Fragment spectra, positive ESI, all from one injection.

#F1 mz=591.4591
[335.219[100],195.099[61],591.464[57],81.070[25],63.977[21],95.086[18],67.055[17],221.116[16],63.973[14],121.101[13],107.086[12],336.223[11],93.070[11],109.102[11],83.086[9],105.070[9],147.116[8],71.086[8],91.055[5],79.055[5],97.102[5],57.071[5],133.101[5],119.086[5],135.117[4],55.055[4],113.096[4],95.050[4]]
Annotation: Fragments with one fitting formula: 109.102 C8H13+, 107.086 C8H11+, 105.070 C8H9+, 97.102 C7H13+, 95.086 C7H11+, 93.070 C7H9+, 91.055 C7H7+, 83.086 C6H11+, 81.070 C6H9+, 79.055 C6H7+, 71.086 C5H11+. No confident formula. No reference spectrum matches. Retention 518 s.

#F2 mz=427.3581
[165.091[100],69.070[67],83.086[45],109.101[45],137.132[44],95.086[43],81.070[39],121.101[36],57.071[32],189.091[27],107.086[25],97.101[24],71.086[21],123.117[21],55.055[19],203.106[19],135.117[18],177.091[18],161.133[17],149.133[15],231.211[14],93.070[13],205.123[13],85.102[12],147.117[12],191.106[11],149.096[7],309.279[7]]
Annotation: Fragments with one fitting formula: 161.133 C12H17+, 149.133 C11H17+, 149.096 C10H13O+, 147.117 C11H15+, 137.132 C10H17+, 135.117 C10H15+, 123.117 C9H15+, 109.101 C8H13+, 107.086 C8H11+, 97.101 C7H13+, 95.086 C7H11+, 93.070 C7H9+, 85.102 C6H13+, 83.086 C6H11+, 81.070 C6H9+, 69.070 C5H9+, 57.071 C4H9+. No confident formula. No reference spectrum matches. Retention 519 s.

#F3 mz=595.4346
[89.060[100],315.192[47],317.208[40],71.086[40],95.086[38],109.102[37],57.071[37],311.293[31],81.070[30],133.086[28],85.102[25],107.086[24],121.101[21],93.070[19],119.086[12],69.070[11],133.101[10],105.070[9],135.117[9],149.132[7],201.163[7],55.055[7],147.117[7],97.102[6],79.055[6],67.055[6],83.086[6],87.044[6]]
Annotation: Fragments with one fitting formula: 147.117 C11H15+, 135.117 C10H15+, 119.086 C9H11+, 109.102 C8H13+, 107.086 C8H11+, 105.070 C8H9+, 97.102 C7H13+, 95.086 C7H11+, 93.070 C7H9+, 89.060 C4H9O2+, 87.044 C4H7O2+, 85.102 C6H13+, 83.086 C6H11+, 81.070 C6H9+, 79.055 C6H7+, 71.086 C5H11+, 69.070 C5H9+, 55.055 C4H7+. Commonly read as 89.060 (polyethylene glycol unit), though other structures fit. No confident formula. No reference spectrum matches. Retention 521 s.

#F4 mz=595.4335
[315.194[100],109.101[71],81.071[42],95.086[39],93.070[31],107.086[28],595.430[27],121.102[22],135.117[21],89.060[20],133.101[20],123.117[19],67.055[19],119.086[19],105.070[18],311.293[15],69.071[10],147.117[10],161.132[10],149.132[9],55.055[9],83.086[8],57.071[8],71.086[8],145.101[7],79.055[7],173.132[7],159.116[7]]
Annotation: Fragments with one fitting formula: 161.132 C12H17+, 159.116 C12H15+, 149.132 C11H17+, 147.117 C11H15+, 145.101 C11H13+, 135.117 C10H15+, 123.117 C9H15+, 119.086 C9H11+, 109.101 C8H13+, 107.086 C8H11+, 105.070 C8H9+, 95.086 C7H11+, 93.070 C7H9+, 89.060 C4H9O2+, 83.086 C6H11+, 81.071 C6H9+, 79.055 C6H7+, 71.086 C5H11+, 69.071 C5H9+, 67.055 C5H7+, 55.055 C4H7+. Commonly read as 89.060 (polyethylene glycol unit), though other structures fit. No confident formula. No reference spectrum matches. Retention 524 s.

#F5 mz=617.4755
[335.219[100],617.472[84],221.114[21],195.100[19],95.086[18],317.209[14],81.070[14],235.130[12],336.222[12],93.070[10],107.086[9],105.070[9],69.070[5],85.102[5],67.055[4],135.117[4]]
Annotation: Fragments with one fitting formula: 107.086 C8H11+, 105.070 C8H9+, 95.086 C7H11+, 93.070 C7H9+, 81.070 C6H9+. No confident formula. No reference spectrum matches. Retention 518 s.

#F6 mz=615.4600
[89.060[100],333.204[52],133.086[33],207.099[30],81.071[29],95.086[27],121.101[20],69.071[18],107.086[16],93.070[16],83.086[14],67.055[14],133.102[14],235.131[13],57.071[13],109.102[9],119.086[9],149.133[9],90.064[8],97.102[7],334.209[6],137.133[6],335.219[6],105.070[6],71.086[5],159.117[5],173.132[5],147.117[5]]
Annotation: Fragments with one fitting formula: 173.132 C13H17+, 159.117 C12H15+, 149.133 C11H17+, 137.133 C10H17+, 119.086 C9H11+, 109.102 C8H13+, 107.086 C8H11+, 105.070 C8H9+, 95.086 C7H11+, 93.070 C7H9+, 89.060 C4H9O2+, 83.086 C6H11+, 81.071 C6H9+, 69.071 C5H9+, 67.055 C5H7+. Commonly read as 89.060 (polyethylene glycol unit), though other structures fit. No confident formula. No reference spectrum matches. Retention 517 s.

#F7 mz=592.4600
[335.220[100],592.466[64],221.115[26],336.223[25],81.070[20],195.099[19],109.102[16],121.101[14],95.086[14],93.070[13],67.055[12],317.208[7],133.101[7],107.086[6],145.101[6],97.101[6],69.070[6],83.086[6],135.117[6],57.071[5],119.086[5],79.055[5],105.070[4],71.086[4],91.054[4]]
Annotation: Fragments with one fitting formula: 145.101 C11H13+, 135.117 C10H15+, 109.102 C8H13+, 107.086 C8H11+, 97.101 C7H13+, 95.086 C7H11+, 93.070 C7H9+, 83.086 C6H11+, 81.070 C6H9+, 69.070 C5H9+, 67.055 C5H7+. No confident formula. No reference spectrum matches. Retention 523 s.

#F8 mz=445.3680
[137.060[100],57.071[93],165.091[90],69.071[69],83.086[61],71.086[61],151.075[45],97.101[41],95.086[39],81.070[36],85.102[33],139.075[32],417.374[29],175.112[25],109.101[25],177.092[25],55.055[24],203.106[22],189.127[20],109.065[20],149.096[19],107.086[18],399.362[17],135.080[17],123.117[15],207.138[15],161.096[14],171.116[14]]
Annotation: Fragments with one fitting formula: 171.116 C13H15+, 149.096 C10H13O+, 135.080 C9H11O+, 123.117 C9H15+, 109.101 C8H13+, 109.065 C7H9O+, 107.086 C8H11+, 97.101 C7H13+, 95.086 C7H11+, 85.102 C6H13+, 83.086 C6H11+, 81.070 C6H9+, 71.086 C5H11+, 69.071 C5H9+. No confident formula. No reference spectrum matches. Retention 518 s.

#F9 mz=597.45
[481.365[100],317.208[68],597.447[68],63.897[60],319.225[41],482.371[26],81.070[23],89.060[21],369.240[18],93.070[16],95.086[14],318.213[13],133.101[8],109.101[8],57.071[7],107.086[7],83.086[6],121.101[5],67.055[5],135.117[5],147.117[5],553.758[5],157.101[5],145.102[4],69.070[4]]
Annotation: Fragments with one fitting formula: 109.101 C8H13+, 107.086 C8H11+, 95.086 C7H11+, 93.070 C7H9+, 89.060 C4H9O2+, 83.086 C6H11+, 81.070 C6H9+. Commonly read as 89.060 (polyethylene glycol unit), though other structures fit. No confident formula. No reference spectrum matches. Retention 519 s.

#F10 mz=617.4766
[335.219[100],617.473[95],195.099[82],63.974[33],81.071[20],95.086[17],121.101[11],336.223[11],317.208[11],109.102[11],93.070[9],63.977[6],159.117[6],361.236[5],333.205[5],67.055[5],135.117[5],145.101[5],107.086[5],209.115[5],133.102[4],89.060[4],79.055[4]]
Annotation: Fragments with one fitting formula: 159.117 C12H15+, 109.102 C8H13+, 95.086 C7H11+, 93.070 C7H9+, 81.071 C6H9+, 67.055 C5H7+. No confident formula. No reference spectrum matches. Retention 521 s.

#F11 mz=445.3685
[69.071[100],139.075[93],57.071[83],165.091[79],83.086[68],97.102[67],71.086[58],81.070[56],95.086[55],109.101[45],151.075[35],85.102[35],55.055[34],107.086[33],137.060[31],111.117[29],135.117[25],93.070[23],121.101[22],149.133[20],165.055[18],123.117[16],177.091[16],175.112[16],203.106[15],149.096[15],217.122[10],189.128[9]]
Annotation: Fragments with one fitting formula: 149.133 C11H17+, 149.096 C10H13O+, 135.117 C10H15+, 123.117 C9H15+, 111.117 C8H15+, 109.101 C8H13+, 107.086 C8H11+, 97.102 C7H13+, 95.086 C7H11+, 93.070 C7H9+, 85.102 C6H13+, 83.086 C6H11+, 81.070 C6H9+, 71.086 C5H11+, 69.071 C5H9+. No confident formula. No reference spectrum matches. Retention 521 s.

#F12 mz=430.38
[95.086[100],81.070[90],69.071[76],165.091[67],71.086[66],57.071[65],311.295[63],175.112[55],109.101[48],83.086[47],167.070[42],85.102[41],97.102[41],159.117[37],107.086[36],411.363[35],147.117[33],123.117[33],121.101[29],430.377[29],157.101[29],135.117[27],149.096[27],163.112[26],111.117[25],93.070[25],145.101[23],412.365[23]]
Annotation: Fragments with one fitting formula: 163.112 C11H15O+, 159.117 C12H15+, 157.101 C12H13+, 149.096 C10H13O+, 147.117 C11H15+, 145.101 C11H13+, 135.117 C10H15+, 123.117 C9H15+, 111.117 C8H15+, 109.101 C8H13+, 107.086 C8H11+, 97.102 C7H13+, 95.086 C7H11+, 93.070 C7H9+, 85.102 C6H13+, 83.086 C6H11+, 81.070 C6H9+, 71.086 C5H11+, 69.071 C5H9+. No confident formula. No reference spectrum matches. Retention 521 s.

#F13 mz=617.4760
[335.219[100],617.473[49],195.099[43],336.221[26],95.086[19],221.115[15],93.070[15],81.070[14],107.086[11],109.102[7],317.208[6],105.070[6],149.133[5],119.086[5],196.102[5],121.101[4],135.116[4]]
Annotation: Fragments with one fitting formula: 149.133 C11H17+, 109.102 C8H13+, 107.086 C8H11+, 105.070 C8H9+, 95.086 C7H11+, 93.070 C7H9+, 81.070 C6H9+. No confident formula. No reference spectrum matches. Retention 519 s.

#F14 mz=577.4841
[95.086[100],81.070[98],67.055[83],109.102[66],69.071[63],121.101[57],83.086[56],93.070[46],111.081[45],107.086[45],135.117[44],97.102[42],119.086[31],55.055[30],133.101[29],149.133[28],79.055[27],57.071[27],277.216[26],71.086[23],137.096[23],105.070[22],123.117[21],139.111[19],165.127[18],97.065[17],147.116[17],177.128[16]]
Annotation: Fragments with one fitting formula: 165.127 C11H17O+, 149.133 C11H17+, 135.117 C10H15+, 123.117 C9H15+, 119.086 C9H11+, 111.081 C7H11O+, 109.102 C8H13+, 107.086 C8H11+, 105.070 C8H9+, 97.102 C7H13+, 97.065 C6H9O+, 95.086 C7H11+, 93.070 C7H9+, 83.086 C6H11+, 81.070 C6H9+, 79.055 C6H7+, 71.086 C5H11+, 69.071 C5H9+, 67.055 C5H7+, 57.071 C4H9+, 55.055 C4H7+. No confident formula. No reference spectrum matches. Retention 523 s.

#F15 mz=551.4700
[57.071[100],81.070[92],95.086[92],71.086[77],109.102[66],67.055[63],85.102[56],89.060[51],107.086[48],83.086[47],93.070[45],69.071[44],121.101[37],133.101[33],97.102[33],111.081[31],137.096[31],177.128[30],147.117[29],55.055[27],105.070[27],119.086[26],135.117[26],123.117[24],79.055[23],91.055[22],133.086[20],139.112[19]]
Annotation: Fragments with one fitting formula: 147.117 C11H15+, 139.112 C9H15O+, 137.096 C9H13O+, 135.117 C10H15+, 123.117 C9H15+, 119.086 C9H11+, 111.081 C7H11O+, 109.102 C8H13+, 107.086 C8H11+, 105.070 C8H9+, 97.102 C7H13+, 95.086 C7H11+, 93.070 C7H9+, 91.055 C7H7+, 89.060 C4H9O2+, 85.102 C6H13+, 83.086 C6H11+, 81.070 C6H9+, 79.055 C6H7+, 71.086 C5H11+, 67.055 C5H7+, 55.055 C4H7+. Commonly read as 91.055 (benzyl or tropylium), 89.060 (polyethylene glycol unit), though other structures fit. No confident formula. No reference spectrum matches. Retention 523 s.

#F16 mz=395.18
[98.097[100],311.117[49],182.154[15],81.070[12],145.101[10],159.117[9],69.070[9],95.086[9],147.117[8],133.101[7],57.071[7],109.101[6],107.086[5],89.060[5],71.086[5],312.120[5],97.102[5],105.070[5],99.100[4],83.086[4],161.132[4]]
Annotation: Fragments with one fitting formula: 159.117 C12H15+, 147.117 C11H15+, 145.101 C11H13+, 109.101 C8H13+, 107.086 C8H11+, 98.097 C6H12N+, 95.086 C7H11+, 89.060 C4H9O2+, 81.070 C6H9+, 69.070 C5H9+, 57.071 C4H9+. No confident formula. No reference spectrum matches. Retention 520 s.

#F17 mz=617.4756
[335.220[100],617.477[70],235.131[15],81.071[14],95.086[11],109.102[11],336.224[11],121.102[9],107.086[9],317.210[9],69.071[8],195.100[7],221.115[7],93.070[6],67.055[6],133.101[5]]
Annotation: Fragments with one fitting formula: 109.102 C8H13+, 107.086 C8H11+, 95.086 C7H11+, 93.070 C7H9+, 69.071 C5H9+, 67.055 C5H7+. No confident formula. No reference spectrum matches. Retention 525 s.

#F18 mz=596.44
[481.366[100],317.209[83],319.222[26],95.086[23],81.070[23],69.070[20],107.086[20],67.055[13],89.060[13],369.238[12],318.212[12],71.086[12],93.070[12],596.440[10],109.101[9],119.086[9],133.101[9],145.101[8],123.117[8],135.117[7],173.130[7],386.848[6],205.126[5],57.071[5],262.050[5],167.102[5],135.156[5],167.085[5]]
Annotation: Fragments with one fitting formula: 145.101 C11H13+, 135.117 C10H15+, 123.117 C9H15+, 119.086 C9H11+, 109.101 C8H13+, 107.086 C8H11+, 95.086 C7H11+, 93.070 C7H9+, 89.060 C4H9O2+, 81.070 C6H9+, 71.086 C5H11+, 69.070 C5H9+, 67.055 C5H7+, 57.071 C4H9+. No confident formula. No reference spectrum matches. Retention 518 s.

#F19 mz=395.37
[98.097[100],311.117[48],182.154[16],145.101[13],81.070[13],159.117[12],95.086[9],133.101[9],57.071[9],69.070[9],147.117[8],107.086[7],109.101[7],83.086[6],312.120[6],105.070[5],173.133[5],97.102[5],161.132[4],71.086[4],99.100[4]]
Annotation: Fragments with one fitting formula: 159.117 C12H15+, 147.117 C11H15+, 145.101 C11H13+, 109.101 C8H13+, 107.086 C8H11+, 105.070 C8H9+, 98.097 C6H12N+, 95.086 C7H11+, 83.086 C6H11+, 81.070 C6H9+, 69.070 C5H9+, 57.071 C4H9+. No confident formula. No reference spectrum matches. Retention 520 s.

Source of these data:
Organism or sample type: Euphorbiaceae
Mass spectrometer: Q-Exactive Plus
Study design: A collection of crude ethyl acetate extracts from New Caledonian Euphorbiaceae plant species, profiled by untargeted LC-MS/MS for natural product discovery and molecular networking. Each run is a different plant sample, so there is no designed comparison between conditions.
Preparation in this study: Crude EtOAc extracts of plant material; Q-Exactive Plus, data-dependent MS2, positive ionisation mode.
Sample: extract: ethyl acetate; method: Q-Exactive Plus, ddMS2, positive mode; material: plant crude extract; setting: New Caledonia
Dataset: New Caledonian Euphorbiaceae part1
